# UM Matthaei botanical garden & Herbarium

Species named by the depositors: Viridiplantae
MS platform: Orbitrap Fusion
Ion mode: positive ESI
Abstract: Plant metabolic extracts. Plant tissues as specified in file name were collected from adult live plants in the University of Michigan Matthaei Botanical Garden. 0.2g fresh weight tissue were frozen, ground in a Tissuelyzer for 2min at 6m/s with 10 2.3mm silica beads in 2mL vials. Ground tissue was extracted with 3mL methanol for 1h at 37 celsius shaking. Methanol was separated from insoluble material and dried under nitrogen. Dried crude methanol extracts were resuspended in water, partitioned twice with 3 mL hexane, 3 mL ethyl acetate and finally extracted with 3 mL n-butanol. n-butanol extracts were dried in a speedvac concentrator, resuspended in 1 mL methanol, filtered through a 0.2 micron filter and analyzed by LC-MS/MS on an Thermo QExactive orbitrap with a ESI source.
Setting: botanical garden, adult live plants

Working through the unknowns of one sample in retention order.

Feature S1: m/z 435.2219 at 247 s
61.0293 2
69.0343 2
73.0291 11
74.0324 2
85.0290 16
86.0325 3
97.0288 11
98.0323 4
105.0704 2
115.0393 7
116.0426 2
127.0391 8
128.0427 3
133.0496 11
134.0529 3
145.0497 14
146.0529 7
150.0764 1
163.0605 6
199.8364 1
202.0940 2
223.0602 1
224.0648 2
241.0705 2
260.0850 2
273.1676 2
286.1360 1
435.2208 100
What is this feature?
Fragments with one fitting formula: 163.0605 C6H11O5+, 150.0764 C5H12NO4+, 145.0497 C6H9O4+, 133.0496 C5H9O4+, 127.0391 C6H7O3+, 115.0393 C5H7O3+, 105.0704 C8H9+, 97.0288 C5H5O2+, 85.0290 C4H5O2+. Commonly read as 163.0605 (hexose oxonium), though other structures fit. No formula scored well. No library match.

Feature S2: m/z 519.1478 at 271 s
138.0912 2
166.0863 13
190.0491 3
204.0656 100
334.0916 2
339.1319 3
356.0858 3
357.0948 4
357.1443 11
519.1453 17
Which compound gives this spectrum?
Ion formula C23H28NaO12+; adduct and structure open. This scan alone may not settle the call. Much of the strong signal is not assigned to this ion.

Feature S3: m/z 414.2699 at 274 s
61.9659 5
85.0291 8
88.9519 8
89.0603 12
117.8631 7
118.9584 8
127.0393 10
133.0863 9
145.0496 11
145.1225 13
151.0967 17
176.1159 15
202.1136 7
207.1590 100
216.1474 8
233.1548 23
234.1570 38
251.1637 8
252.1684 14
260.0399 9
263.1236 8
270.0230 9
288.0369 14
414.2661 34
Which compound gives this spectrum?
Fragments with one fitting formula: 151.0967 C6H15O4+, 145.1225 C8H17O2+, 145.0496 C6H9O4+, 133.0863 C6H13O3+, 127.0393 C6H7O3+. No formula scored well. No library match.

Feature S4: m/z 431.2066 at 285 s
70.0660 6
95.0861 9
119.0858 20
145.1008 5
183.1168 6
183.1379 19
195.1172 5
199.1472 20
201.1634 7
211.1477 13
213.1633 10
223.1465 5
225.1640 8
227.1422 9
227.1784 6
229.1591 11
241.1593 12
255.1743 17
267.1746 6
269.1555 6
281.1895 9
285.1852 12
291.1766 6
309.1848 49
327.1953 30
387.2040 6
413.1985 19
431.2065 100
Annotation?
Losses from the precursor: C6H8O6 to 255.1743. Fragments with one fitting formula: 119.0858 C9H11+, 95.0861 C7H11+. No formula scored well. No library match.

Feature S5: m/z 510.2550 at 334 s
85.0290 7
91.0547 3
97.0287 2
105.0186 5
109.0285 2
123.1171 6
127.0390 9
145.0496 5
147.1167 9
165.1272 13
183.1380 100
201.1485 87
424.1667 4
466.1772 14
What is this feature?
C22H40NO12+; most likely C22H36O12 as [M+NH4]+. No structure assigned.
Peak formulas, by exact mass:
  m/z 85.0290 C4H5O2+
  m/z 105.0186 C3H5O4+
  m/z 123.1171 C9H15+
  m/z 127.0390 C6H7O3+
  m/z 145.0496 C6H9O4+
  m/z 147.1167 C11H15+
  m/z 165.1272 C11H17O+
  m/z 183.1380 C11H19O2+
  m/z 201.1485 C11H21O3+

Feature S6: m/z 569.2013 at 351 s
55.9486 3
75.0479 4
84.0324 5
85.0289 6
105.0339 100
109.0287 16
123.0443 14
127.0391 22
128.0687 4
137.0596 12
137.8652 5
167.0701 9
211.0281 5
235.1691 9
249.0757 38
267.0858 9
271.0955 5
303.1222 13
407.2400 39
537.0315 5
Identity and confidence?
Ion formula probably C30H33O11+.
Peak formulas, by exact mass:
  m/z 85.0289 C4H5O2+
  m/z 105.0339 C7H5O+
  m/z 109.0287 C6H5O2+
  m/z 123.0443 C7H7O2+
  m/z 127.0391 C6H7O3+
  m/z 137.0596 C8H9O2+
  m/z 167.0701 C9H11O3+
  m/z 235.1691 C15H23O2+
  m/z 249.0757 C13H13O5+
  m/z 267.0858 C13H15O6+
  m/z 303.1222 C17H19O5+

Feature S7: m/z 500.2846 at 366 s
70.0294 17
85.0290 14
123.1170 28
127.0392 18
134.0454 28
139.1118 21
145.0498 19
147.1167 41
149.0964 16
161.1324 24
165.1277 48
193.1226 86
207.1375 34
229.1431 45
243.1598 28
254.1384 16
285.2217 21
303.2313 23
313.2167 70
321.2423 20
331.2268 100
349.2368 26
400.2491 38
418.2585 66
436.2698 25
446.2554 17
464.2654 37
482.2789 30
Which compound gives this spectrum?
C25H42NO9+; most likely C25H41NO9 as [M+H]+. No structure assigned.
Peak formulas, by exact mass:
  m/z 70.0294 C3H4NO+
  m/z 85.0290 C4H5O2+
  m/z 123.1170 C9H15+
  m/z 127.0392 C6H7O3+
  m/z 134.0454 C4H8NO4+
  m/z 139.1118 C9H15O+
  m/z 145.0498 C6H9O4+
  m/z 147.1167 C11H15+
  m/z 149.0964 C10H13O+
  m/z 161.1324 C12H17+
  m/z 165.1277 C11H17O+
  m/z 193.1226 C12H17O2+
  m/z 207.1375 C13H19O2+
  m/z 229.1431 C12H21O4+
  m/z 243.1598 C13H23O4+
  m/z 254.1384 C13H20NO4+
  m/z 285.2217 C20H29O+
  m/z 321.2423 C20H33O3+ loss of C5H9NO6
  m/z 331.2268 C21H31O3+ loss of C4H11NO6
  m/z 349.2368 C21H33O4+ loss of C4H9NO5
  m/z 400.2491 C24H34NO4+ loss of CH8O5
  m/z 418.2585 C24H36NO5+ loss of CH6O4
  m/z 436.2698 C24H38NO6+ loss of CH2O2 + H2O
  m/z 446.2554 C25H36NO6+ loss of 3 H2O
  m/z 464.2654 C25H38NO7+ loss of 2 H2O

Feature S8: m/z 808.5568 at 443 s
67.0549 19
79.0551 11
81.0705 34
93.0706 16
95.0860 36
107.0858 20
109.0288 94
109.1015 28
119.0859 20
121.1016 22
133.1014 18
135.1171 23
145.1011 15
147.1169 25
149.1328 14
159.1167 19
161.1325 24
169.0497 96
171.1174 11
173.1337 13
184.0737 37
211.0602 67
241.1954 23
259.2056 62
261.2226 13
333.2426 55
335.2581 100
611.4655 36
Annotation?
Fragments with one fitting formula: 171.1174 C13H15+, 169.0497 C8H9O4+, 161.1325 C12H17+, 159.1167 C12H15+, 149.1328 C11H17+, 147.1169 C11H15+, 145.1011 C11H13+, 135.1171 C10H15+, 133.1014 C10H13+, 121.1016 C9H13+, 119.0859 C9H11+, 109.1015 C8H13+, 109.0288 C6H5O2+, 107.0858 C8H11+, 95.0860 C7H11+. No formula scored well. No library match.

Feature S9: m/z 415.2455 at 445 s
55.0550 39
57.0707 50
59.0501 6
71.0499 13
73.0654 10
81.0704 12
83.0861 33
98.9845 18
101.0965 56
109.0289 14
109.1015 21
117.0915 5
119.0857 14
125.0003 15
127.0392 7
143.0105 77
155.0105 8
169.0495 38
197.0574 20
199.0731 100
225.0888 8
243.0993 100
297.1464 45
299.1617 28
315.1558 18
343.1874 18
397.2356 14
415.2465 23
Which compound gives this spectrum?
C18H40O8P+; most likely C18H39O8P as [M+H]+. No structure assigned. Likely class: Organic phosphoric acids and derivatives.
Chance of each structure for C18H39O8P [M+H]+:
  bis(2-butoxyethyl) 2-(3-hydroxybutoxy)ethyl phosphate, CCCCOCCOP(=O)(OCCOCCCC)OCCOCCC(C)O: 30%
  bis(2-butoxyethyl) 2-(2-hydroxybutoxy)ethyl phosphate, CCCCOCCOP(=O)(OCCOCCCC)OCCOCC(O)CC (in silico): 6%
  bis(2-butoxyethyl) 2-(4-hydroxybutoxy)ethyl phosphate, CCCCOCCOP(=O)(OCCOCCCC)OCCOCCCCO: 5%
  bis(2-butoxyethyl) 2-(1-hydroxybutoxy)ethyl phosphate, CCCCOCCOP(=O)(OCCOCCCC)OCCOC(O)CCC: 5%
  something else: 54%
Peak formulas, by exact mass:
  m/z 55.0550 C4H7+
  m/z 57.0707 C4H9+
  m/z 59.0501 C3H7O+
  m/z 71.0499 C4H7O+
  m/z 73.0654 C4H9O+
  m/z 81.0704 C6H9+
  m/z 83.0861 C6H11+
  m/z 98.9845 H4O4P+
  m/z 101.0965 C6H13O+
  m/z 109.0289 C6H5O2+
  m/z 109.1015 C8H13+
  m/z 117.0915 C6H13O2+
  m/z 119.0857 C9H11+
  m/z 125.0003 C2H6O4P+
  m/z 127.0392 C6H7O3+
  m/z 143.0105 C2H8O5P+
  m/z 155.0105 C3H8O5P+
  m/z 169.0495 C8H9O4+
  m/z 197.0574 C6H14O5P+
  m/z 199.0731 C6H16O5P+
  m/z 225.0888 C8H18O5P+ loss of C10H22O3
  m/z 243.0993 C8H20O6P+ loss of C10H20O2
  m/z 297.1464 C12H26O6P+ loss of C6H14O2
  m/z 299.1617 C12H28O6P+ loss of C6H12O2
  m/z 397.2356 C18H38O7P+ loss of H2O
  m/z 415.2465 C18H40O8P+ precursor

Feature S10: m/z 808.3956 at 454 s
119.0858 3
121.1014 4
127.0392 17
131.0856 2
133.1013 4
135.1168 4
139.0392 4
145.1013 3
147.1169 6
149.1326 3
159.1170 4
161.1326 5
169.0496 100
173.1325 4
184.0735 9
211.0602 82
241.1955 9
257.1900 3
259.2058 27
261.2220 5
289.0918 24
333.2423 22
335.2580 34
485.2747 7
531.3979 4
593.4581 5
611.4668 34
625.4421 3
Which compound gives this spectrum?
Ion formula probably C37H62NO18+.
Peak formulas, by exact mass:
  m/z 121.1014 C9H13+
  m/z 127.0392 C6H7O3+
  m/z 133.1013 C10H13+
  m/z 147.1169 C11H15+
  m/z 159.1170 C12H15+
  m/z 161.1326 C12H17+
  m/z 169.0496 C8H9O4+
  m/z 173.1325 C13H17+
  m/z 211.0602 C10H11O5+
  m/z 241.1955 C18H25+
  m/z 259.2058 C18H27O+
  m/z 261.2220 C18H29O+
  m/z 289.0918 C12H17O8+
  m/z 333.2423 C21H33O3+
  m/z 335.2580 C21H35O3+
  m/z 485.2747 C25H41O9+

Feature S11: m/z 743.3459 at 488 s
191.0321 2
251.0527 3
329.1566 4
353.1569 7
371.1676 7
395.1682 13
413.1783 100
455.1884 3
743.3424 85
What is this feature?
Candidate ion formulas, none certain: C34H56NaO16+ (score 0.45, explains 88%). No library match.

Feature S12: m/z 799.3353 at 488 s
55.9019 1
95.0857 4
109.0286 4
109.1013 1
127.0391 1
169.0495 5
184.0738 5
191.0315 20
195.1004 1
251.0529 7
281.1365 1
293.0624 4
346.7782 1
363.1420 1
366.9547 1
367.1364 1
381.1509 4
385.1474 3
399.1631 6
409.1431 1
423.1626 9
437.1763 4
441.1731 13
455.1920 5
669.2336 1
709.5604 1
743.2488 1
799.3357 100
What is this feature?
Ion formula probably C36H56NaO18+.
Peak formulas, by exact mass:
  m/z 95.0857 C7H11+
  m/z 109.0286 C6H5O2+
  m/z 109.1013 C8H13+
  m/z 127.0391 C6H7O3+
  m/z 169.0495 C8H9O4+
  m/z 184.0738 C9H12O4+•
  m/z 191.0315 C8H8NaO4+
  m/z 195.1004 C9H16NaO3+
  m/z 251.0529 C10H12NaO6+
  m/z 363.1420 C17H24NaO7+
  m/z 367.1364 C16H24NaO8+
  m/z 385.1474 C16H26NaO9+
  m/z 399.1631 C17H28NaO9+
  m/z 409.1431 C27H21O4+
  m/z 423.1626 C19H28NaO9+
  m/z 437.1763 C29H25O4+
  m/z 441.1731 C19H30NaO10+
  m/z 455.1920 C22H31O10+
  m/z 799.3357 C36H56NaO18+ precursor

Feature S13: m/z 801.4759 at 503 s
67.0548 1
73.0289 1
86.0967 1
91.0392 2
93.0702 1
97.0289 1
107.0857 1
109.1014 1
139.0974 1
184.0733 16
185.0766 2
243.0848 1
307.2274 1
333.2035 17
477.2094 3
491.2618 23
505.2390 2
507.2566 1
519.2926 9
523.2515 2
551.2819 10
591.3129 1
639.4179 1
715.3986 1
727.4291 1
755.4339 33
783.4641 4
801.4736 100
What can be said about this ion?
Losses from the precursor: C2H6O to 755.4339. Fragments with one fitting formula: 91.0392 C3H7O3+. No formula scored well. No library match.
